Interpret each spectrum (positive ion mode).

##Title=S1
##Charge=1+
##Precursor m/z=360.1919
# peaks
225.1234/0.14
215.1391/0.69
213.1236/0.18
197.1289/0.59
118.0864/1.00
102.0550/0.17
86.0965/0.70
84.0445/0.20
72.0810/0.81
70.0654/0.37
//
Ion C19H26N3O4+, likely [M+H]+ of C19H25N3O4; structure open. Class: Carboxylic acids and derivatives. RT 2.2 min.
Peaks: m/z 70.0654 C4H8N+; m/z 72.0810 C4H10N+; m/z 84.0445 C4H6NO+; m/z 86.0965 C5H12N+; m/z 102.0550 C4H8NO2+; m/z 118.0864 C5H12NO2+; m/z 197.1289 C10H17N2O2+; m/z 213.1236 C10H17N2O3+; m/z 215.1391 C10H19N2O3+; m/z 225.1234 C11H17N2O3+

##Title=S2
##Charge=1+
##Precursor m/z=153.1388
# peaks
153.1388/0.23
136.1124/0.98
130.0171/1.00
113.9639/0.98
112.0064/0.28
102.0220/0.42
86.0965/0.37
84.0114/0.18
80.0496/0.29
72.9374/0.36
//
The ion is C9H17N2+. May be an in-source fragment. Much of the strong signal is not assigned to this ion. RT 2.2 min.

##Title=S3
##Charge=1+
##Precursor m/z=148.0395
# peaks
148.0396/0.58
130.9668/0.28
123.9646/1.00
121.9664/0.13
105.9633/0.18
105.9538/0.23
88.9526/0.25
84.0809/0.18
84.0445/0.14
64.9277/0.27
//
Ion formula probably C8H6NO2+. The call may need more than this one scan. Much of the strong signal is not assigned to this ion. RT 2.3 min.

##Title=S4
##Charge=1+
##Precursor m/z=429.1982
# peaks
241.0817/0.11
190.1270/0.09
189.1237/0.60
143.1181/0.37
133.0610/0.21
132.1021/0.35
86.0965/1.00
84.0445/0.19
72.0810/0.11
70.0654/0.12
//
Ion formula probably C18H29N4O8+. RT 2.4 min.
Peaks: m/z 70.0654 C4H8N+; m/z 72.0810 C4H10N+; m/z 84.0445 C4H6NO+; m/z 86.0965 C5H12N+; m/z 132.1021 C6H14NO2+; m/z 133.0610 C4H9N2O3+; m/z 143.1181 C7H15N2O+; m/z 189.1237 C8H17N2O3+; m/z 241.0817 C10H13N2O5+

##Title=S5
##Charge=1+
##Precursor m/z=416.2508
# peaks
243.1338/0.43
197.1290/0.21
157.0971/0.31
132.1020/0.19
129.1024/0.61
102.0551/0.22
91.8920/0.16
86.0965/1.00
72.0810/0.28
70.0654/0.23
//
Ion C18H34N5O6+, likely [M+H]+ of C18H33N5O6; structure open. RT 2.4 min.
Peaks: m/z 70.0654 C4H8N+; m/z 72.0810 C4H10N+; m/z 86.0965 C5H12N+; m/z 102.0551 C4H8NO2+; m/z 129.1024 C6H13N2O+; m/z 132.1020 C6H14NO2+; m/z 157.0971 C7H13N2O2+; m/z 197.1290 C10H17N2O2+; m/z 243.1338 C11H19N2O4+
Ranked candidates for C18H33N5O6 [M+H]+: CCC(C)C(NC(=O)CNC(=O)C(NC(=O)C(N)CCC(N)=O)C(C)C)C(=O)O, p=19%; something else, p=81%

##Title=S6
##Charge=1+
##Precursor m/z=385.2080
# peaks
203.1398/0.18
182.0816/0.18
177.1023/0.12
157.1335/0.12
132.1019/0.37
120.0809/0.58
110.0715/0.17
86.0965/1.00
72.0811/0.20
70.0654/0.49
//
Ion formula probably C17H29N4O6+. Another ion of the same compound would help confirm this. RT 2.4 min.
Peaks: m/z 70.0654 C4H8N+; m/z 72.0811 C4H10N+; m/z 86.0965 C5H12N+; m/z 110.0715 C5H8N3+; m/z 120.0809 C8H10N+; m/z 132.1019 C6H14NO2+; m/z 157.1335 C8H17N2O+; m/z 177.1023 C10H13N2O+; m/z 182.0816 C9H12NO3+; m/z 203.1398 C9H19N2O3+

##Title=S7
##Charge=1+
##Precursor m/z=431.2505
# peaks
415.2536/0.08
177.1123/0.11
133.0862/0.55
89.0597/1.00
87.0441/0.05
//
Ion C19H35N4O7+, likely [M+H]+ of C19H34N4O7; structure open. This scan alone may not settle the call. RT 2.5 min.
Peaks: m/z 87.0441 C4H7O2+; m/z 89.0597 C4H9O2+; m/z 133.0862 C6H13O3+; m/z 177.1123 C8H17O4+

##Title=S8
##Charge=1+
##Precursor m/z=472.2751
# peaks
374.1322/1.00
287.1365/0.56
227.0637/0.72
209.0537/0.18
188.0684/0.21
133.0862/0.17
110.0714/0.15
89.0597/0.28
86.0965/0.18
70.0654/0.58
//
Ion formula probably C21H38N5O7+. This scan alone may not settle the call. RT 2.5 min.
Peaks: m/z 70.0654 C4H8N+; m/z 86.0965 C5H12N+; m/z 89.0597 C4H9O2+; m/z 110.0714 C5H8N3+; m/z 133.0862 C6H13O3+; m/z 287.1365 C13H21NO6+•

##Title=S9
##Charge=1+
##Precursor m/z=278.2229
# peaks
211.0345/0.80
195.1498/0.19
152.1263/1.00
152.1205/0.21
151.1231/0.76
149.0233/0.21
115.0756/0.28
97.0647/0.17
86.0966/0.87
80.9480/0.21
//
Small ions: 151.1231 C9H15N2+, 97.0647 C6H9O+, 86.0966 C5H12N+. RT 2.6 min.

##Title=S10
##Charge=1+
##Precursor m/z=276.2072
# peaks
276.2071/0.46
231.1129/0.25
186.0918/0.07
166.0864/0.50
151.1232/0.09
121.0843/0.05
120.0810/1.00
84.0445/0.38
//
Ion C16H26N3O+, likely [M+H]+ of C16H25N3O; structure open. RT 2.6 min.
Peaks: m/z 84.0445 C4H6NO+; m/z 120.0810 C8H10N+; m/z 151.1232 C9H15N2+; m/z 276.2071 C16H26N3O+ (precursor)

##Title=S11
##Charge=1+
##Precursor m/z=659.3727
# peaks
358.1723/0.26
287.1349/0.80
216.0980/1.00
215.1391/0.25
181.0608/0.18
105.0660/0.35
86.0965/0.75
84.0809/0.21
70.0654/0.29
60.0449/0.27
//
Small ions: 105.0660 C3H9N2O2+, 86.0965 C5H12N+, 84.0809 C5H10N+, 70.0654 C4H8N+, 60.0449 C2H6NO+. RT 2.7 min.

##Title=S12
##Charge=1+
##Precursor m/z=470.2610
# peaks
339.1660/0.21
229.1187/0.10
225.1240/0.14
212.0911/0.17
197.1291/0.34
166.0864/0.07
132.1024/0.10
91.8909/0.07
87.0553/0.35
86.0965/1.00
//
Ion formula probably C21H36N5O7+. RT 3.0 min.
Peaks: m/z 86.0965 C5H12N+; m/z 87.0553 C3H7N2O+; m/z 132.1024 C6H14NO2+; m/z 166.0864 C9H12NO2+; m/z 197.1291 C10H17N2O2+; m/z 212.0911 C10H14NO4+; m/z 225.1240 C11H17N2O3+; m/z 229.1187 C10H17N2O4+; m/z 339.1660 C15H23N4O5+

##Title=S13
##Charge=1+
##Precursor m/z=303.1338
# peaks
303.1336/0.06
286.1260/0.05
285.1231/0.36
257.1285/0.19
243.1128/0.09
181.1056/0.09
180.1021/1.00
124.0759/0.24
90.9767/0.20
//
Ion C16H19N2O4+, likely [M+H]+ of C16H18N2O4; structure open. RT 3.3 min.
Peaks: m/z 124.0759 C7H10NO+; m/z 180.1021 C10H14NO2+; m/z 243.1128 C14H15N2O2+ (loss of C2H4O2); m/z 257.1285 C15H17N2O2+ (loss of CH2O2); m/z 285.1231 C16H17N2O3+ (loss of H2O); m/z 303.1336 C16H19N2O4+ (precursor)
Ranked candidates for C16H18N2O4 [M+H]+: C=CC1=C(C)C(=CC2=C(C)C(CCC(=O)O)C(=O)N2)NC1=O, p=17%; something else, p=83%

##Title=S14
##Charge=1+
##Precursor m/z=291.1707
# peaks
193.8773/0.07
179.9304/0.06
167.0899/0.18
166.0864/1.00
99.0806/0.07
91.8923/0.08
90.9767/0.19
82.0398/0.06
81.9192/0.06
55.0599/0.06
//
Ion C16H23N2O3+, likely [M+H]+ of C16H22N2O3; structure open. This scan alone may not settle the call. RT 3.5 min.
Peaks: m/z 99.0806 C6H11O+; m/z 166.0864 C9H12NO2+

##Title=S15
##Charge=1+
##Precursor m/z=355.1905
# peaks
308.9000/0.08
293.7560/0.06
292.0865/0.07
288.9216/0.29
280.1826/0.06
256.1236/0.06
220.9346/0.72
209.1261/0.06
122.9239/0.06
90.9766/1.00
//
Ion formula probably C22H27O4+. Another ion of the same compound would help confirm this. Much of the strong signal is not assigned to this ion. RT 3.6 min.

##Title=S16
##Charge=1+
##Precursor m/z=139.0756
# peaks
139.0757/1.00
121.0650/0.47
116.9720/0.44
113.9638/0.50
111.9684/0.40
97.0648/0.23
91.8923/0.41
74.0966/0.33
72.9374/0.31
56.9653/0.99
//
Ion formula probably C8H11O2+. Another ion of the same compound would help confirm this. Much of the strong signal is not assigned to this ion. RT 3.6 min.

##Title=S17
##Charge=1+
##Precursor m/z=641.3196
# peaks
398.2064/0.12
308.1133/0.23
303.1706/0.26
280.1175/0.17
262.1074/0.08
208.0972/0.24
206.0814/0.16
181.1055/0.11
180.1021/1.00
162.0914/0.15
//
No annotation. RT 3.8 min.

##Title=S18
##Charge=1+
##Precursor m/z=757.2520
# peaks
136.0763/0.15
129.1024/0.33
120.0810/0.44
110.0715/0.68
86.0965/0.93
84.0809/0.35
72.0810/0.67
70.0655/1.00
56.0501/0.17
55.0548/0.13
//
Small ions: 136.0763 C8H10NO+, 129.1024 C6H13N2O+, 120.0810 C8H10N+, 110.0715 C5H8N3+, 86.0965 C5H12N+, 84.0809 C5H10N+, 72.0810 C4H10N+, 70.0655 C4H8N+, 56.0501 C3H6N+, 55.0548 C4H7+. RT 4.3 min.

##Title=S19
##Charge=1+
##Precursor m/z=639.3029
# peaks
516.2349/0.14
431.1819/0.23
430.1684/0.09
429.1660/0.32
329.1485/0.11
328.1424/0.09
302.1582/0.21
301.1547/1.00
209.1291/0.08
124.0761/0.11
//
Small ions: 124.0761 C7H10NO+. RT 4.3 min.

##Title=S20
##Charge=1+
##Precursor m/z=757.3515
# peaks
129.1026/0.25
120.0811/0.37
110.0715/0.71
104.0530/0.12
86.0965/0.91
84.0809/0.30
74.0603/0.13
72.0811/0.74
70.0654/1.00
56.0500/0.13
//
Small ions: 129.1026 C6H13N2O+, 120.0811 C8H10N+, 110.0715 C5H8N3+, 86.0965 C5H12N+, 84.0809 C5H10N+, 74.0603 C3H8NO+, 72.0811 C4H10N+, 70.0654 C4H8N+, 56.0500 C3H6N+. RT 4.3 min.

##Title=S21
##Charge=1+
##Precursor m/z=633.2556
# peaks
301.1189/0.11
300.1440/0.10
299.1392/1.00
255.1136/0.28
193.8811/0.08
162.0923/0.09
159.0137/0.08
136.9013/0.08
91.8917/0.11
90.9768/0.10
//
Ion formula probably C33H37N4O9+. The call may need more than this one scan. RT 4.3 min.
Peaks: m/z 159.0137 C2H7O8+; m/z 162.0923 C10H12NO+; m/z 255.1136 C15H15N2O2+; m/z 299.1392 C17H19N2O3+; m/z 301.1189 C16H17N2O4+

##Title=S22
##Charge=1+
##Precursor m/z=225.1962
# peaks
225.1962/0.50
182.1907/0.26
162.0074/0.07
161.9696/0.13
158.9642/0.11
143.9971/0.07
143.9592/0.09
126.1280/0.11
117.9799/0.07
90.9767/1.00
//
Ion formula probably C13H25N2O+. The call may need more than this one scan. Much of the strong signal is not assigned to this ion. RT 4.5 min.

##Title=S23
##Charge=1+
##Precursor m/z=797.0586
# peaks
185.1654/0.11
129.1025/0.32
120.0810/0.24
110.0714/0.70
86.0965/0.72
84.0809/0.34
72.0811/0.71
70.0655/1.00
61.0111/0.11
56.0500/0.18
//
Small ions: 129.1025 C6H13N2O+, 120.0810 C8H10N+, 110.0714 C5H8N3+, 86.0965 C5H12N+, 84.0809 C5H10N+, 72.0811 C4H10N+, 70.0655 C4H8N+, 56.0500 C3H6N+. RT 4.5 min.

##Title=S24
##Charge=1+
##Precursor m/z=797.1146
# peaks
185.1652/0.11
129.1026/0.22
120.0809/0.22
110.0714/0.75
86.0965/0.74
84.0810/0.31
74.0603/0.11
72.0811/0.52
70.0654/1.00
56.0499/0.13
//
Small ions: 129.1026 C6H13N2O+, 120.0809 C8H10N+, 110.0714 C5H8N3+, 86.0965 C5H12N+, 84.0810 C5H10N+, 74.0603 C3H8NO+, 72.0811 C4H10N+, 70.0654 C4H8N+, 56.0499 C3H6N+. RT 4.6 min.

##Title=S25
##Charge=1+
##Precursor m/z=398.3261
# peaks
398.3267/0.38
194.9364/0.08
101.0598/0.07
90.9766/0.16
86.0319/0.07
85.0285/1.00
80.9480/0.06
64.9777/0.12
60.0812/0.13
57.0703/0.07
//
The ion is C23H44NO4+. Class: Fatty Acyls. This scan alone may not settle the call. RT 5.1 min.
Peaks: m/z 57.0703 C4H9+; m/z 60.0812 C3H10N+; m/z 85.0285 C4H5O2+; m/z 101.0598 C5H9O2+; m/z 398.3267 C23H44NO4+ (precursor)

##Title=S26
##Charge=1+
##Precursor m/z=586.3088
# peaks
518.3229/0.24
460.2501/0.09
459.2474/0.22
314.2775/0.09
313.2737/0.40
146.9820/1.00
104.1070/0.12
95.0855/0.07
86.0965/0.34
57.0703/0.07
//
Small ions: 104.1070 C5H14NO+, 95.0855 C7H11+, 86.0965 C5H12N+, 57.0703 C4H9+. RT 5.2 min.

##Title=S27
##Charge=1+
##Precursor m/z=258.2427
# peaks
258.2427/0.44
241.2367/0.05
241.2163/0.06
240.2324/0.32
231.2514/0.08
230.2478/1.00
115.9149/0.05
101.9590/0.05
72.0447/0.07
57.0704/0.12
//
Ion C15H32NO2+, likely [M+H]+ of C15H31NO2; structure open. RT 5.5 min.
Peaks: m/z 57.0704 C4H9+; m/z 72.0447 C3H6NO+; m/z 230.2478 C14H32NO+ (loss of CO); m/z 240.2324 C15H30NO+ (loss of H2O); m/z 241.2163 C15H29O2+ (loss of NH3); m/z 258.2427 C15H32NO2+ (precursor)
Ranked candidates for C15H31NO2 [M+H]+: CCCCCCCCCCCCN(C=O)CCO (in silico), p=20%; something else, p=80%

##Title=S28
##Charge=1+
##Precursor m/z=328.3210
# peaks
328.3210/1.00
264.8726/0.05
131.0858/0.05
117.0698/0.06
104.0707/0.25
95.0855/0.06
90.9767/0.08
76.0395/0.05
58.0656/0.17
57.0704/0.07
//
Ion formula probably C20H42NO2+. RT 5.5 min.
Peaks: m/z 57.0704 C4H9+; m/z 58.0656 C3H8N+; m/z 76.0395 C2H6NO2+; m/z 95.0855 C7H11+; m/z 104.0707 C4H10NO2+; m/z 328.3210 C20H42NO2+ (precursor)

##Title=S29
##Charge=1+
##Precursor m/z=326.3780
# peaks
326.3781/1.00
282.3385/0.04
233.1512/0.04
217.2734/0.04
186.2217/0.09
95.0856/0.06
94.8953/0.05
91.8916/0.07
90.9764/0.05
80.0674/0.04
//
Tentatively Didecyl-dimethylammonium, CCCCCCCCCC[N+](C)(C)CCCCCCCCCC or a related isomer (C22H48N, [M]+). RT 5.7 min.

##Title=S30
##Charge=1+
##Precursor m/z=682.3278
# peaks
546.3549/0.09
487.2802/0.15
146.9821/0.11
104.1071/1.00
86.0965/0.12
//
Small ions: 104.1071 C5H14NO+, 86.0965 C5H12N+. RT 5.8 min.

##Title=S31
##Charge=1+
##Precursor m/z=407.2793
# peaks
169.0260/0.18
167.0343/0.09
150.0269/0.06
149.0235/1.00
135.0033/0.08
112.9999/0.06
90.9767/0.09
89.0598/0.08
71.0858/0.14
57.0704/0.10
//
Ion C24H39O5+, likely [M+H]+ of C24H38O5; structure open. RT 6.5 min.
Peaks: m/z 57.0704 C4H9+; m/z 71.0858 C5H11+; m/z 149.0235 C8H5O3+; m/z 167.0343 C8H7O4+

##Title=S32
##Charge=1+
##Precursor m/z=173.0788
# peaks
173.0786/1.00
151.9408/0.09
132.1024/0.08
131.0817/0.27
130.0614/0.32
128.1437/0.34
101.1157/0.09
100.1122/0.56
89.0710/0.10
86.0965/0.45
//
Small ions: 131.0817 C5H11N2O2+. RT 6.7 min.

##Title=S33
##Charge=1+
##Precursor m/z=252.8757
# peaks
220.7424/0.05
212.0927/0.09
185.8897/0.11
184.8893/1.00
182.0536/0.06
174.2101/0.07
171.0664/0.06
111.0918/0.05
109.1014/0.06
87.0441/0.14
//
Unknown. RT 7.5 min.

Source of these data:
Source: Homo sapiens
MS platform: Q Exactive
Preparation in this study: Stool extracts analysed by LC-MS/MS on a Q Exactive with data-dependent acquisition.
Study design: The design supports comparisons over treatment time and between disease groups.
Material: feces
Clinical group: ulcerative colitis
Time: week 2
Data set: Untargeted Metabolomics Samples UCSD
Repository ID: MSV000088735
